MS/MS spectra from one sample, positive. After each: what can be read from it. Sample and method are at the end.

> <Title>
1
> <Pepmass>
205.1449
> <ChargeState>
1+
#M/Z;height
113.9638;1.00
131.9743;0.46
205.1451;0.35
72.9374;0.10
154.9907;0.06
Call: Likely inorganic or metal-containing ion. tR 7.1 min.

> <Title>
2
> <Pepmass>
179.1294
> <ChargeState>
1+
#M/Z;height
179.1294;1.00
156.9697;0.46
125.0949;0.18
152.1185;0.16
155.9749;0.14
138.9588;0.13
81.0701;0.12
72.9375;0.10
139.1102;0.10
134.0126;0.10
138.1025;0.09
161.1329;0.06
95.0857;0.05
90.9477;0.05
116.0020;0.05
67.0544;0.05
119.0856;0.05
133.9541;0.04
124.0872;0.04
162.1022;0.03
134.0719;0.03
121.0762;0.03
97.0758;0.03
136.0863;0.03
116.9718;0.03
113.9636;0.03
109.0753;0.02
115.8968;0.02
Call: Tentative composition C9H15N4+. The call may need more than this one scan. tR 7.2 min.

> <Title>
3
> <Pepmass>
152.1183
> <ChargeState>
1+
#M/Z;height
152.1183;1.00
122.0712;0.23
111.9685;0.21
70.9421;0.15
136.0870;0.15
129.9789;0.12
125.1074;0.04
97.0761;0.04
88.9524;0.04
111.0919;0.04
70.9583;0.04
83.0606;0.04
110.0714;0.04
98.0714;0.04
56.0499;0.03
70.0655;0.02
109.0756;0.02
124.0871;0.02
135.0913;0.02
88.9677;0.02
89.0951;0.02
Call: Tentative composition C8H14N3+. The call may need more than this one scan. tR 7.3 min.
Fragment ions: m/z 56.0499 C3H6N+ (loss of C5H8N2) | m/z 70.0655 C4H8N+ (loss of C4H6N2) | m/z 83.0606 C4H7N2+ (loss of C4H7N) | m/z 97.0761 C5H9N2+ (loss of C3H5N) | m/z 98.0714 C4H8N3+ (loss of C4H6) | m/z 109.0756 C6H9N2+ (loss of C2H5N) | m/z 110.0714 C5H8N3+ (loss of C3H6) | m/z 111.0919 C6H11N2+ (loss of C2H3N) | m/z 122.0712 C6H8N3+ (loss of C2H6) | m/z 124.0871 C6H10N3+ (loss of C2H4) | m/z 125.1074 C7H13N2+ (loss of HCN) | m/z 135.0913 C8H11N2+ (loss of NH3) | m/z 136.0870 C7H10N3+ (loss of CH4) | m/z 152.1183 precursor

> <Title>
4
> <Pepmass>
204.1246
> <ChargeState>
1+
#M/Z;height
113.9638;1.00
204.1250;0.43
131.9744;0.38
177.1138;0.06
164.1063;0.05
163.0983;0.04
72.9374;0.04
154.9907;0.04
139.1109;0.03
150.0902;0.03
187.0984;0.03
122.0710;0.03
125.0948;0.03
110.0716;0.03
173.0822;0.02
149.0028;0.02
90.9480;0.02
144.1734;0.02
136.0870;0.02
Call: Tentative composition C10H14N5+. The call may need more than this one scan. Some main peaks are unassigned, so the spectrum may be mixed. tR 7.5 min.

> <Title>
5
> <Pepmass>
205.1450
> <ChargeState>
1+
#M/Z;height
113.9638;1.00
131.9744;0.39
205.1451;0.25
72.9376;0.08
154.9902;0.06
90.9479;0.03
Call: Likely inorganic or metal-containing ion. tR 7.6 min.

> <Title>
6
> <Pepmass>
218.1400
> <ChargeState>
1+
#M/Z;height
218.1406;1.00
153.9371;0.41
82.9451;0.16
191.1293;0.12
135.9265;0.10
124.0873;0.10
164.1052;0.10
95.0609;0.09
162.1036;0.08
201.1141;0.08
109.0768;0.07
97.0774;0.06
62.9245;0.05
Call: Tentative composition C11H16N5+. Another ion of the same compound would help confirm this. tR 7.8 min.

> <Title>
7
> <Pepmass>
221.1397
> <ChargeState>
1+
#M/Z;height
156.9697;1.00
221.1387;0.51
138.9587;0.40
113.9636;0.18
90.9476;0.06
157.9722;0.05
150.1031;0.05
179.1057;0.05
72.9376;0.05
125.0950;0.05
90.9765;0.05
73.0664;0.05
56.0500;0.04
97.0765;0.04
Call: Likely inorganic or metal-containing ion. tR 7.9 min.

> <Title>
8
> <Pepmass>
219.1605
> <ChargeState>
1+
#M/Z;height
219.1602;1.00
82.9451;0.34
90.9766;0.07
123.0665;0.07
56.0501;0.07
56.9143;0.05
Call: Fragments with one fitting formula: 123.0665 C5H7N4+, 56.0501 C3H6N+. tR 8.0 min.

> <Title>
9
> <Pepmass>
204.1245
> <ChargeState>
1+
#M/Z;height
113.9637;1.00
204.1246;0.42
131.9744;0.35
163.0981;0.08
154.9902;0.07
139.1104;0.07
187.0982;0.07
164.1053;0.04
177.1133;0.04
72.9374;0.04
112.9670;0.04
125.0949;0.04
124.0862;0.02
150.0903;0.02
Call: Tentative composition C10H14N5+. The call may need more than this one scan. Some main peaks are unassigned, so the spectrum may be mixed. tR 8.0 min.

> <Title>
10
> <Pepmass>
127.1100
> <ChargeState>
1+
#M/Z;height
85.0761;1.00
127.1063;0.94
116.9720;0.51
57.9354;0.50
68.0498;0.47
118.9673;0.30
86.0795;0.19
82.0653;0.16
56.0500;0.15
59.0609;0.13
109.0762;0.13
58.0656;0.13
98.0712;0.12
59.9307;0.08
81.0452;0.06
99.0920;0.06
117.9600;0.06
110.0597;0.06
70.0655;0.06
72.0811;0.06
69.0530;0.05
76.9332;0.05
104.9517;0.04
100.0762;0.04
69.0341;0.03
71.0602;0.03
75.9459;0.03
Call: Fragments with one fitting formula: 99.0920 C5H11N2+, 98.0712 C4H8N3+, 85.0761 C4H9N2+, 82.0653 C5H8N+, 72.0811 C4H10N+, 70.0655 C4H8N+, 68.0498 C4H6N+, 59.0609 C2H7N2+, 58.0656 C3H8N+, 56.0500 C3H6N+. tR 8.2 min.

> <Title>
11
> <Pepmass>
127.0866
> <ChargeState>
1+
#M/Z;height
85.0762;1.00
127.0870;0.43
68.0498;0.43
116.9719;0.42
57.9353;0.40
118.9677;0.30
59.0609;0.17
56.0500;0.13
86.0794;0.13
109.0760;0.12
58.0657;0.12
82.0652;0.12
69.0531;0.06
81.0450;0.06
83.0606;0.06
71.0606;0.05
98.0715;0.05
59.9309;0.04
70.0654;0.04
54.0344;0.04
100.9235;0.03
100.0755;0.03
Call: Likely formula C6H10N2O ([M+H]+, ion C6H11N2O+). tR 8.2 min.
Fragment ions: m/z 56.0500 C3H6N+ (loss of C3H5NO) | m/z 58.0657 C3H8N+ (loss of C3H3NO) | m/z 59.0609 C2H7N2+ (loss of C4H4O) | m/z 68.0498 C4H6N+ (loss of C2H5NO) | m/z 71.0606 C3H7N2+ (loss of C3H4O) | m/z 81.0450 C4H5N2+ (loss of C2H6O) | m/z 82.0652 C5H8N+ (loss of CH3NO) | m/z 83.0606 C4H7N2+ (loss of C2H4O) | m/z 85.0762 C4H9N2+ (loss of C2H2O) | m/z 109.0760 C6H9N2+ (loss of H2O) | m/z 127.0870 precursor

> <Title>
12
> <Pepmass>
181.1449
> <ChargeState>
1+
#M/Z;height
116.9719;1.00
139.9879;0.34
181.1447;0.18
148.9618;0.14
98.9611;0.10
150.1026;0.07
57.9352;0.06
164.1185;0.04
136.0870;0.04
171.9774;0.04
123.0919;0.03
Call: Tentative composition C9H17N4+. The call may need more than this one scan. Some main peaks are unassigned, so the spectrum may be mixed. tR 8.3 min.

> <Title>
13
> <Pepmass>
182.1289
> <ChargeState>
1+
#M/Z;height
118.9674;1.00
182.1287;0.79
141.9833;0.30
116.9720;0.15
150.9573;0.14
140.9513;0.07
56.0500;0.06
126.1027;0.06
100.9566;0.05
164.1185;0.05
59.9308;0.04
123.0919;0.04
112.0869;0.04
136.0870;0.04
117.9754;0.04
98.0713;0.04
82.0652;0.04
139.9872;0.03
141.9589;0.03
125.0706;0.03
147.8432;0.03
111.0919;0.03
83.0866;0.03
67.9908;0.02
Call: Fragments with one fitting formula: 126.1027 C6H12N3+, 56.0500 C3H6N+. tR 8.3 min.

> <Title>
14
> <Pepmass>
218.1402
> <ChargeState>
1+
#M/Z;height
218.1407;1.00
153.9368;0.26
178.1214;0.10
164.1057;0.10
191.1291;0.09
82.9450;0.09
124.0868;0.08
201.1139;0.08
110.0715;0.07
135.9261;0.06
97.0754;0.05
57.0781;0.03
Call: Tentative composition C11H16N5+. Another ion of the same compound would help confirm this. tR 8.3 min.
Fragment ions: m/z 97.0754 C5H9N2+ (loss of C6H7N3) | m/z 110.0715 C5H8N3+ (loss of C6H8N2) | m/z 124.0868 C6H10N3+ (loss of C5H6N2) | m/z 164.1057 C8H12N4+• | m/z 178.1214 C9H14N4+• | m/z 191.1291 C10H15N4+ (loss of HCN) | m/z 201.1139 C11H13N4+ (loss of NH3) | m/z 218.1407 precursor

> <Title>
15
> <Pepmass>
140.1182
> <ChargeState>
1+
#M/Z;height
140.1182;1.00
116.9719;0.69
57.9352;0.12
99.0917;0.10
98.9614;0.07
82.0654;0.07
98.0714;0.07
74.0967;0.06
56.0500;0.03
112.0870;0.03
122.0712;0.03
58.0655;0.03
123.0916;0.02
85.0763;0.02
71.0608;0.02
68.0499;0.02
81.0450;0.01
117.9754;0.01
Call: Tentative composition C7H14N3+. tR 8.5 min.

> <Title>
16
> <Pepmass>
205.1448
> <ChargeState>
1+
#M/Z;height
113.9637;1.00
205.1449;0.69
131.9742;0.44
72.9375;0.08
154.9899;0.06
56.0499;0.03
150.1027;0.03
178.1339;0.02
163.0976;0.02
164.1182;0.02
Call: Likely inorganic or metal-containing ion. tR 8.6 min.

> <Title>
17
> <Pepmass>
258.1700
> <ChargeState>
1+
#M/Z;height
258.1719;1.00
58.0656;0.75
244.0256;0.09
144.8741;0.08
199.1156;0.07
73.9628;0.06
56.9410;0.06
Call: Fragments with one fitting formula: 58.0656 C3H8N+. Tentative formulas, best first: C13H24NO4+ (score 0.26, explains 39%). tR 8.6 min.

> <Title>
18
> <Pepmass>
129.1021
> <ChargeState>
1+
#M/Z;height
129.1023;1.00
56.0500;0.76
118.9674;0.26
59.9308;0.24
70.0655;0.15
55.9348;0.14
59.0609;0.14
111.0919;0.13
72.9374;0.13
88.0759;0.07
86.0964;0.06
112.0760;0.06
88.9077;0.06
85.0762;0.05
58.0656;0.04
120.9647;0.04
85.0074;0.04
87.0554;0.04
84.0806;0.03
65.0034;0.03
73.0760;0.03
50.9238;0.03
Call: Likely formula C6H12N2O ([M+H]+, ion C6H13N2O+). tR 8.7 min.
Fragment ions: m/z 56.0500 C3H6N+ (loss of C3H7NO) | m/z 58.0656 C3H8N+ (loss of C3H5NO) | m/z 59.0609 C2H7N2+ (loss of C4H6O) | m/z 70.0655 C4H8N+ (loss of C2H5NO) | m/z 73.0760 C3H9N2+ (loss of C3H4O) | m/z 84.0806 C5H10N+ (loss of CH3NO) | m/z 85.0762 C4H9N2+ (loss of C2H4O) | m/z 86.0964 C5H12N+ (loss of HNCO) | m/z 87.0554 C3H7N2O+ (loss of C3H6) | m/z 88.0759 C4H10NO+ (loss of C2H3N) | m/z 111.0919 C6H11N2+ (loss of H2O) | m/z 112.0760 C6H10NO+ (loss of NH3) | m/z 129.1023 precursor

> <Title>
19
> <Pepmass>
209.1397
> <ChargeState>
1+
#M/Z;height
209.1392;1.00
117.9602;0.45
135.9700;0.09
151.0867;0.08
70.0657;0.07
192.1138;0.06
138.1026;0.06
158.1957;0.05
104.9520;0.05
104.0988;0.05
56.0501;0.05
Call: The ion is C10H17N4O+. Another ion of the same compound would help confirm this. tR 8.7 min.

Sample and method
Source: Mus musculus
MS platform: Q Exactive
Preparation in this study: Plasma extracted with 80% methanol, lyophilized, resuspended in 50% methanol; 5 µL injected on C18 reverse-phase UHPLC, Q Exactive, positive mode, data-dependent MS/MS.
Material: blood plasma
Treatment: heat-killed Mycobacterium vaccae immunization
Social defeat: no (home cage control)
Method: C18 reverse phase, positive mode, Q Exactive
Strain: C57BL/6N
Setting: normal light:dark cycle
Time: day 64
Latitude and longitude as deposited: 40.10 N, 107.25 W
Study: ONR Primary - plasma
